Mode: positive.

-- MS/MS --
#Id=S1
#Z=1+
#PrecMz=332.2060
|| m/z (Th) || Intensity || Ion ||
|| 135.1169 || 100 || C10H15+ (loss of C6H15NO6) ||
|| 109.1009 || 58 || C8H13+ ||
|| 95.0853 || 53 || C7H11+ ||
|| 191.1791 || 52 || C14H23+ (loss of C2H7NO6) ||
|| 198.1120 || 51 || C10H16NO3+ (loss of C6H14O3) ||
|| 91.0541 || 43 || C7H7+ ||
|| 107.0853 || 40 || C8H11+ ||
|| 313.2143 || 36 ||  ||
|| 295.2050 || 36 ||  ||
|| 188.0544 || 34 || C7H10NO5+ (loss of C9H20O) ||
|| 240.2686 || 32 ||  ||
|| 121.1011 || 21 || C9H13+ ||
|| 211.1477 || 21 ||  ||
|| 304.1899 || 20 ||  ||
|| 133.1006 || 20 || C10H13+ (loss of C6H17NO6) ||
|| 83.0855 || 20 || C6H11+ ||
|| 163.1474 || 19 || C12H19+ (loss of C4H11NO6) ||
|| 149.1319 || 17 || C11H17+ (loss of C5H13NO6) ||
|| 81.0695 || 17 || C6H9+ ||
|| 224.1528 || 16 ||  ||
|| 169.1008 || 15 || C13H13+ (loss of C3H17NO6) ||
|| 69.0698 || 14 || C5H9+ ||
Annotation: Ion formula probably C16H30NO6+. A better scan would help confirm this. Retention time: 702 s.

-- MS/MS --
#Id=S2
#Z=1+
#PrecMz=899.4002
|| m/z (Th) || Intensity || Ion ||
|| 899.3991 || 100 || C42H68KO18+ (precursor) ||
|| 95.0854 || 51 || C7H11+ ||
|| 81.0697 || 37 || C6H9+ ||
|| 67.0542 || 30 || C5H7+ ||
|| 109.1009 || 30 || C8H13+ ||
|| 93.0698 || 28 || C7H9+ ||
|| 507.4057 || 26 ||  ||
|| 277.2154 || 24 || C18H29O2+ ||
|| 71.0854 || 23 || C5H11+ ||
|| 551.5035 || 22 ||  ||
|| 150.0549 || 21 ||  ||
|| 589.4843 || 21 ||  ||
|| 85.1010 || 18 || C6H13+ ||
|| 135.1167 || 18 || C10H15+ ||
|| 69.0698 || 17 || C5H9+ ||
|| 601.5103 || 17 ||  ||
|| 83.0853 || 16 || C6H11+ ||
|| 467.3723 || 16 || C28H51O5+ ||
|| 123.1164 || 15 || C9H15+ ||
|| 616.4929 || 13 ||  ||
|| 133.1010 || 9 || C10H13+ ||
|| 121.1011 || 9 || C9H13+ ||
Annotation: Ion formula probably C42H68KO18+. This ion alone may not settle the call. Retention time: 701 s.

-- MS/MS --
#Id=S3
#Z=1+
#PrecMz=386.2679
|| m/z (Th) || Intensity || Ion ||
|| 386.2679 || 100 || C24H36NO3+ (precursor) ||
|| 214.1070 || 87 ||  ||
|| 368.2575 || 59 || C24H34NO2+ (loss of H2O) ||
|| 170.1172 || 42 || C9H16NO2+ ||
|| 173.1322 || 25 || C13H17+ ||
|| 196.1329 || 24 || C11H18NO2+ (loss of C13H18O) ||
|| 191.1791 || 15 || C14H23+ (loss of C10H13NO3) ||
|| 369.2605 || 11 ||  ||
|| 175.1478 || 10 || C13H19+ ||
|| 196.0966 || 8 || C10H14NO3+ (loss of C14H22) ||
|| 199.1480 || 7 || C15H19+ (loss of C9H17NO3) ||
|| 215.1102 || 7 ||  ||
|| 182.1175 || 6 || C10H16NO2+ ||
|| 311.1875 || 6 ||  ||
|| 189.1637 || 6 || C14H21+ (loss of C10H15NO3) ||
|| 95.0853 || 6 || C7H11+ ||
|| 119.0853 || 5 || C9H11+ ||
|| 358.2740 || 4 || C23H36NO2+ (loss of CO) ||
|| 121.1009 || 4 || C9H13+ ||
|| 147.1166 || 4 || C11H15+ ||
|| 217.1580 || 3 ||  ||
|| 171.1199 || 3 ||  ||
Annotation: Likely formula C24H35NO3 ([M+H]+, ion C24H36NO3+). Retention time: 703 s.

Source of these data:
Sample origin: Alternaria
Mass spectrometer: Q Exactive
Material: fungal culture extract
Extract: ethyl acetate
Method: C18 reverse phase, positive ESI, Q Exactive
Time: 3 weeks
Dataset: Chemical and Genetic Fungal Diversity
